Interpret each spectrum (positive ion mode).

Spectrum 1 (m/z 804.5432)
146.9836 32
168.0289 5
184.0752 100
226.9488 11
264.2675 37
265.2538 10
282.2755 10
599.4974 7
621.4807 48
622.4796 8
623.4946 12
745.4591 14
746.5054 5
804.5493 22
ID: Tentatively the lipid PC 38:7 (C46H78NO8P, [M+H]+). This scan alone may not settle the call. Retention time: 10.1 min.
Peaks: m/z 146.9836 C4H4O4P+; m/z 168.0289 C7H6NO4+; m/z 264.2675 C18H34N+; m/z 265.2538 C18H33O+; m/z 746.5054 C43H73NO7P+; m/z 804.5493 C46H79NO8P+ (precursor)

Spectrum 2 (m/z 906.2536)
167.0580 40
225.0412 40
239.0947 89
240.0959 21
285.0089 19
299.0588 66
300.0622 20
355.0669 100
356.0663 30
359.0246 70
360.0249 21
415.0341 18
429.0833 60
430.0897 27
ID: Likely siloxane background ion. Retention time: 10.8 min.

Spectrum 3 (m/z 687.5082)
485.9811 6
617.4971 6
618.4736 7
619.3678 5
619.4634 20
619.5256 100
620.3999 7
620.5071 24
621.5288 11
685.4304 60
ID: Likely inorganic or metal-containing ion. This scan alone may not settle the call. Retention time: 10.8 min.

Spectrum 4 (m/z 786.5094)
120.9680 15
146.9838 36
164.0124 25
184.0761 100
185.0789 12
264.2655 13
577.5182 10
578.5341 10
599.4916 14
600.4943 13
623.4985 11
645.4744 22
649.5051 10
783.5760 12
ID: Ion formula probably C43H74NNaO8P+. This ion alone may not settle the call. Retention time: 10.3 min.
Peaks: m/z 120.9680 C2H2O4P+; m/z 184.0761 C12H10NO+; m/z 264.2655 C16H35NNa+

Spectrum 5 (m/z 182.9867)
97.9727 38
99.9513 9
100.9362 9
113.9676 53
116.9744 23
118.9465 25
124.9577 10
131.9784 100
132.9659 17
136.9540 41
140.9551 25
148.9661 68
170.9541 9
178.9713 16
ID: Likely inorganic or metal-containing ion. This scan alone may not settle the call. Retention time: 12.5 min.

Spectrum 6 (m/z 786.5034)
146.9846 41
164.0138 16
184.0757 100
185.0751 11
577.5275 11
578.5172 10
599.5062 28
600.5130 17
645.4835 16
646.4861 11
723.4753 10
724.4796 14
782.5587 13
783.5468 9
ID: Ion formula probably C45H73NO8P+. Retention time: 10.9 min.
Peaks: m/z 146.9846 C4H4O4P+; m/z 577.5275 C37H69O4+; m/z 578.5172 C36H68NO4+; m/z 599.5062 C39H67O4+; m/z 723.4753 C44H68O6P+

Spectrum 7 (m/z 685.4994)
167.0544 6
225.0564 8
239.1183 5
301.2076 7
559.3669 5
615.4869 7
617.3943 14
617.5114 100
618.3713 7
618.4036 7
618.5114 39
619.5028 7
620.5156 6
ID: Likely inorganic or metal-containing ion. Retention time: 10.3 min.

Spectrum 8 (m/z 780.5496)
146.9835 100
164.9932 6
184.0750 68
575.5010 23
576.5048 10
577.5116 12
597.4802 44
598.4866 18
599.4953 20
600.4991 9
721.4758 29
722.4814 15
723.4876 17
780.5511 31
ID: Likely formula C42H80NO8P ([M+Na]+, ion C42H80NNaO8P+). Likely class: Glycerophospholipids. Retention time: 12.2 min.
Peaks: m/z 721.4758 C39H71NaO8P+; m/z 723.4876 C39H73NaO8P+; m/z 780.5511 C42H80NNaO8P+ (precursor)

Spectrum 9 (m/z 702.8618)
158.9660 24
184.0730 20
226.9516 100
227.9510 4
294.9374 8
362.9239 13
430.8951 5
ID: Likely salt cluster ion: C7H14O21P2Na9+. Retention time: 12.3 min.

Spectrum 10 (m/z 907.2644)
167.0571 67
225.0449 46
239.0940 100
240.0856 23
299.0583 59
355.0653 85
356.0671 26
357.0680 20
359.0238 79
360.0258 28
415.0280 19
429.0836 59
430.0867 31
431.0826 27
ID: Likely siloxane background ion. Retention time: 10.7 min.

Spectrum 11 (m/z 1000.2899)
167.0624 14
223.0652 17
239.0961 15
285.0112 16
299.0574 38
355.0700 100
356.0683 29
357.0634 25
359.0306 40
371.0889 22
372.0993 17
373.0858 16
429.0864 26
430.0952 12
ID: Likely siloxane background ion. This scan alone may not settle the call. Retention time: 10.1 min.

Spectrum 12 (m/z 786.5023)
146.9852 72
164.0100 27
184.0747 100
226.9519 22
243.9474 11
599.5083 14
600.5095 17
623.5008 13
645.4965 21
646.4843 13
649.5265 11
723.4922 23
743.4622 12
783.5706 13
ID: Composition C43H74NNaO8P+; not identified further. Likely class: Glycerophospholipids. This scan alone may not settle the call. Retention time: 12.1 min.
Peaks: m/z 146.9852 C4H4O4P+; m/z 743.4622 C41H69NaO8P+

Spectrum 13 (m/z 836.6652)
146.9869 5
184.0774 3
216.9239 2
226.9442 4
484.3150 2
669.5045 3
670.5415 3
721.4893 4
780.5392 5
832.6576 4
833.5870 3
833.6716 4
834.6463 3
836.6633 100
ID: Ion formula probably C47H91NNaO9+. This ion alone may not settle the call. Retention time: 10.4 min.

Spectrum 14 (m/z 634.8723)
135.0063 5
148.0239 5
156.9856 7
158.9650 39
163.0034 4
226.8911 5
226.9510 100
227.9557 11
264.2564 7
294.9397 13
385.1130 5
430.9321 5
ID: Likely inorganic or metal-containing ion. Retention time: 12.1 min.

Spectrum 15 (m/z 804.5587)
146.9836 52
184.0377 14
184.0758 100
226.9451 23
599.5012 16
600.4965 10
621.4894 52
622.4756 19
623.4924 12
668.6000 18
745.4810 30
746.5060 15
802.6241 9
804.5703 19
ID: Likely the lipid PC 38:7 (C46H78NO8P, [M+H]+). This scan alone may not settle the call. Retention time: 10.6 min.
Peaks: m/z 146.9836 C4H4O4P+; m/z 668.6000 C44H78NO3+; m/z 745.4810 C43H70O8P+; m/z 746.5060 C43H73NO7P+

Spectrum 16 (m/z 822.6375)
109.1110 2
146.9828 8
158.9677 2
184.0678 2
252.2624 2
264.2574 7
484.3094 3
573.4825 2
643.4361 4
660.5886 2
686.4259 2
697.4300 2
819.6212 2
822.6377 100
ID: Ion formula probably C46H89NNaO9+. This scan alone may not settle the call. Retention time: 10.0 min.

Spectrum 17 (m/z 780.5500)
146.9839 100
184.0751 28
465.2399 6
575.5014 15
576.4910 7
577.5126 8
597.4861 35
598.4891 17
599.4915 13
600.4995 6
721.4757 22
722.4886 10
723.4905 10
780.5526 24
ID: Tentatively the lipid PC 36:5 (C44H78NO8P, [M+H]+). Retention time: 11.2 min.
Peaks: m/z 146.9839 C4H4O4P+; m/z 465.2399 C25H38O6P+; m/z 600.4995 C38H66NO4+; m/z 721.4757 C41H70O8P+; m/z 723.4905 C41H72O8P+; m/z 780.5526 C44H79NO8P+ (precursor)

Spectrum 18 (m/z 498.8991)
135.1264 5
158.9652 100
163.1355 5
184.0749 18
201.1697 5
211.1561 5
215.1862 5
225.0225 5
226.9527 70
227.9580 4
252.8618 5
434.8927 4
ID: Likely inorganic or metal-containing ion. Retention time: 12.3 min.

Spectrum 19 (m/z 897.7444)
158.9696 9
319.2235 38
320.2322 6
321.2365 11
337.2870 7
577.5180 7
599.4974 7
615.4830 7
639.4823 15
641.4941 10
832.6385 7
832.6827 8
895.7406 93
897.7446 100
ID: Ion formula probably C55H102NaO7+. This scan alone may not settle the call. Retention time: 10.1 min.

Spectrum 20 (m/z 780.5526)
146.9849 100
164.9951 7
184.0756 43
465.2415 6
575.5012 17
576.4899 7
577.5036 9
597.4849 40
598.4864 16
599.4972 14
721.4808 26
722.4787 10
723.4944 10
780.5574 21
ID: Ion formula probably C44H79NO8P+. Retention time: 10.2 min.
Peaks: m/z 146.9849 C4H4O4P+; m/z 164.9951 C4H6O5P+; m/z 465.2415 C25H38O6P+; m/z 721.4808 C41H70O8P+; m/z 722.4787 C40H69NO8P+; m/z 723.4944 C41H72O8P+; m/z 780.5574 C44H79NO8P+ (precursor)

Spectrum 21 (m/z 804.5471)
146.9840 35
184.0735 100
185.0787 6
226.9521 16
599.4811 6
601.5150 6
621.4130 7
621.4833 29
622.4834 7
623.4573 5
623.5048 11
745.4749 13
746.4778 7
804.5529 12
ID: Likely the lipid PC 38:7 (C46H78NO8P, [M+H]+). This scan alone may not settle the call. Retention time: 12.1 min.
Peaks: m/z 146.9840 C4H4O4P+; m/z 184.0735 C5H15NO4P+; m/z 599.4811 C35H68O5P+; m/z 745.4749 C43H70O8P+; m/z 804.5529 C46H79NO8P+ (precursor)

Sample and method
Source given for the study: animalia
MS platform: maXis
Preparation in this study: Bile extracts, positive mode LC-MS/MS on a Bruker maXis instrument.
Method: positive mode LC-MS/MS, maXis
Material: bile
Title: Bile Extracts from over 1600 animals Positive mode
